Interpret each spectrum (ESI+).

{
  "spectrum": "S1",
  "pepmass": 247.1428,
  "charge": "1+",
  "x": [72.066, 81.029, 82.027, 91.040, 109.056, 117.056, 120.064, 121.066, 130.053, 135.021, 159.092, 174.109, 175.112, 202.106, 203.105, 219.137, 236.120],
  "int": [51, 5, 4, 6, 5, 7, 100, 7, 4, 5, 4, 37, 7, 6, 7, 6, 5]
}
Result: Best ion formula, uncertain: C14H19N2O2+. This scan alone may not settle the call. Much of the strong signal is not assigned to this ion. Retention time: 82 s.

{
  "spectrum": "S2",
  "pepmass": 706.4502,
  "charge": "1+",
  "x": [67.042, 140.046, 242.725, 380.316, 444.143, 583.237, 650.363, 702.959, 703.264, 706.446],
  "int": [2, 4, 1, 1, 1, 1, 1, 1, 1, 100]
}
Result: Tentatively beta-Chaconine, CC1CCC2C(C)C3C(CC4C5CC=C6CC(OC7OC(CO)C(O)C(O)C7OC7OC(C)C(O)C(O)C7O)CCC6(C)C5CCC43C)N2C1 or a related isomer (C39H63NO10, [M+H]+). This scan alone may not settle the call. Retention time: 87 s.
Possible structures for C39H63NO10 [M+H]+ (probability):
beta-Chaconine, CC1CCC2C(C)C3C(CC4C5CC=C6CC(OC7OC(CO)C(O)C(O)C7OC7OC(C)C(O)C(O)C7O)CCC6(C)C5CCC43C)N2C1 33%
beta2-Chaconine, CC1CCC2C(C)C3C(CC4C5CC=C6CC(OC7OC(CO)C(OC8OC(C)C(O)C(O)C8O)C(O)C7O)CCC6(C)C5CCC43C)N2C1 5%
CC1CCC(C(C)C2(C)CCC3C2=CCC2C3CC=C3CC(OC4OC(CO)C(O)C(O)C4OC4OC(C)C(O)C(O)C4O)CCC32C)NC1 3%
not listed 59%

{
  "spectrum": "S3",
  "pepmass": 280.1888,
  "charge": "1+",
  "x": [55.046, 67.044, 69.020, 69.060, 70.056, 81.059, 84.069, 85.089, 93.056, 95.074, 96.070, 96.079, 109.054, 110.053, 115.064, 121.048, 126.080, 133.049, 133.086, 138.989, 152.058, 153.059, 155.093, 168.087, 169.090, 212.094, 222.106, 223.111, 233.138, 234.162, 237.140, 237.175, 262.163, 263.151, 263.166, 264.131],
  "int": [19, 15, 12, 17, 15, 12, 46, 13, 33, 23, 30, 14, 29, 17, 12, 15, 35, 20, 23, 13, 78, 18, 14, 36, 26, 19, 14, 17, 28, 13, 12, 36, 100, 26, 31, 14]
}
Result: Composition C16H26NO3+; not identified further. This scan alone may not settle the call. Much of the strong signal is not assigned to this ion. Retention time: 94 s.

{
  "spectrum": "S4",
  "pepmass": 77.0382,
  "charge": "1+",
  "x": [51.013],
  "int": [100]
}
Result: Best ion formula, uncertain: C6H5+. This scan alone may not settle the call. Retention time: 88 s.

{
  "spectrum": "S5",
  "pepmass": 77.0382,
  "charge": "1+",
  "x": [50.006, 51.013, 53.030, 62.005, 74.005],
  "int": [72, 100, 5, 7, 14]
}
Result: Best ion formula, uncertain: C6H5+. This scan alone may not settle the call. Much of the strong signal is not assigned to this ion. Retention time: 88 s.

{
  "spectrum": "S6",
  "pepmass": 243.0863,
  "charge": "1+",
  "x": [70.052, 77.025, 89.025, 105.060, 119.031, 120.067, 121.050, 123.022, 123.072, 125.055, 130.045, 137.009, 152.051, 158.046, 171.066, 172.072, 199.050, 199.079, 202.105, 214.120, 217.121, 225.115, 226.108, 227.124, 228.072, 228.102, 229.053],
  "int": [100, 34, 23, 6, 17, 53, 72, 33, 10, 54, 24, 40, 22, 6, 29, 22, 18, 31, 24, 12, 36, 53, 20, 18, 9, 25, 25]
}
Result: [M+H]+ of C12H10N4O2; best candidate, uncertain: lumichrome, Cc1cc2nc3[nH]c(=O)[nH]c(=O)c3nc2cc1C. This scan alone may not settle the call. Retention time: 81 s.
Possible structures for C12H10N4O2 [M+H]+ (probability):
lumichrome, Cc1cc2nc3[nH]c(=O)[nH]c(=O)c3nc2cc1C 57%
not listed 43%

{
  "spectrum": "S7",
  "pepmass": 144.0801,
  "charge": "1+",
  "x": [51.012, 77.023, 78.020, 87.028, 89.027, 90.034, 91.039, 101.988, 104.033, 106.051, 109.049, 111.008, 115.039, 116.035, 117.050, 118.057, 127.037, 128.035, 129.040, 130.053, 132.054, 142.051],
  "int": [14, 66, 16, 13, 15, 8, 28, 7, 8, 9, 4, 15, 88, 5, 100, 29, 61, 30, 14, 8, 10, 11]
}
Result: Best ion formula, uncertain: C10H10N+. This scan alone may not settle the call. Retention time: 90 s.

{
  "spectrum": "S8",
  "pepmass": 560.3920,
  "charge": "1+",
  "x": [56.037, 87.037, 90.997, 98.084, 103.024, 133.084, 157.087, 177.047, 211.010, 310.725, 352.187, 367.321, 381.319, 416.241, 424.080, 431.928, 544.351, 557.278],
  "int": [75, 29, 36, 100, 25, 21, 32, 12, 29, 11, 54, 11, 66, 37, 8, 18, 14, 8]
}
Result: Composition C33H54NO6+; not identified further. This scan alone may not settle the call. Retention time: 89 s.

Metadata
Organism or sample type: Antarctic bacteria
Instrument: Agilent QTOF
Dataset: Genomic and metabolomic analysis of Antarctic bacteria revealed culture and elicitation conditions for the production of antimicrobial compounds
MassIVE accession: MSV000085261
